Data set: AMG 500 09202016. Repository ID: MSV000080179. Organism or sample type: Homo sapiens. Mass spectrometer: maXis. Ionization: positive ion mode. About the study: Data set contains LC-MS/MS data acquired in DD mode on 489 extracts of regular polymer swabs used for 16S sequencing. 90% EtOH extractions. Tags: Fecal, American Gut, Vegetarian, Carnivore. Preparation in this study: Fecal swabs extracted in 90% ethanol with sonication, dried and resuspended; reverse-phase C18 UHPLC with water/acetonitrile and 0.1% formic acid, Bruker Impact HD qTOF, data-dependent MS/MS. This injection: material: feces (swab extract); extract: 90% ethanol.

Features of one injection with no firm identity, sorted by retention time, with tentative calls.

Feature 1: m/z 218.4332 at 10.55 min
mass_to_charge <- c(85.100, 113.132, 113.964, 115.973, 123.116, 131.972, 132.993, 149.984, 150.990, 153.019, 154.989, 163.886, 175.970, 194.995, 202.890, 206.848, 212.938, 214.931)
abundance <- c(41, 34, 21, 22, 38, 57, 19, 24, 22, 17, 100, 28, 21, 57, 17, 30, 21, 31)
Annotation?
Unknown.

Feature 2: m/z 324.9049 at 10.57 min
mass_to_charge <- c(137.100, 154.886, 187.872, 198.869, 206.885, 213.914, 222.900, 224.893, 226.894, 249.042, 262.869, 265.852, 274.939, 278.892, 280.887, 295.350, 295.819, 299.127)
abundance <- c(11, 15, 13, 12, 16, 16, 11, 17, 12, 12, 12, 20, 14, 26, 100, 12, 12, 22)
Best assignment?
Likely inorganic or metal-containing ion. (p = 0.65)

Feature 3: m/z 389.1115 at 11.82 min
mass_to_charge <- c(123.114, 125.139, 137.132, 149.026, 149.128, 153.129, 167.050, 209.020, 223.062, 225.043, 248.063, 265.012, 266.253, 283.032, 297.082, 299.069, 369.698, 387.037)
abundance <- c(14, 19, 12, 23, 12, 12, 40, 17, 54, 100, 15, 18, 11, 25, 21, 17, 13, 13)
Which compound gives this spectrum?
Fragments with one fitting formula: 149.128 C6H17N2O2+, 137.132 C10H17+.

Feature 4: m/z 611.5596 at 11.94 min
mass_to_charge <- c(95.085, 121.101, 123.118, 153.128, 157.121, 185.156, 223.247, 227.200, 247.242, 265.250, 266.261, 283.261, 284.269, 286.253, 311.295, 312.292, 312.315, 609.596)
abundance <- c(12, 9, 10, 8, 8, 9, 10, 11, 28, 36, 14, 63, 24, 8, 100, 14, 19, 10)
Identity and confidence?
Tentative composition C38H75O5+.

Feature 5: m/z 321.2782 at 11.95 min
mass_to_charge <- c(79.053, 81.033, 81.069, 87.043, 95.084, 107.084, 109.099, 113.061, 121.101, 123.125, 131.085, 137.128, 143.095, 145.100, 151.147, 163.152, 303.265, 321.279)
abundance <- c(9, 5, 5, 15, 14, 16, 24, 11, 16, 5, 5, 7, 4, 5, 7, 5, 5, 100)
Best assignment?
Losses from the precursor: H2O to 303.265. Fragments with one fitting formula: 151.147 C11H19+, 121.101 C9H13+, 81.069 C6H9+, 81.033 C5H5O+.

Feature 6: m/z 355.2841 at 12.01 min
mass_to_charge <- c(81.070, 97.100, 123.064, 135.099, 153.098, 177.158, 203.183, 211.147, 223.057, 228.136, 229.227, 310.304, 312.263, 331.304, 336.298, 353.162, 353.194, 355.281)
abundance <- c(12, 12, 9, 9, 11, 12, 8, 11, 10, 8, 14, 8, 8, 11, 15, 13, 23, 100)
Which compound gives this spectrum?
Tentative composition C21H39O4+.

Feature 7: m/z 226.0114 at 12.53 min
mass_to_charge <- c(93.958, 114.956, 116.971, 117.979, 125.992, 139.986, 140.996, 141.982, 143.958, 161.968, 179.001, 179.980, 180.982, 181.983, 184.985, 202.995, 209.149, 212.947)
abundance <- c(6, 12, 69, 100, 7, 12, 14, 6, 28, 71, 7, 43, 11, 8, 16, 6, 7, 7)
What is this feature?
Likely inorganic or metal-containing ion. (p = 0.80)
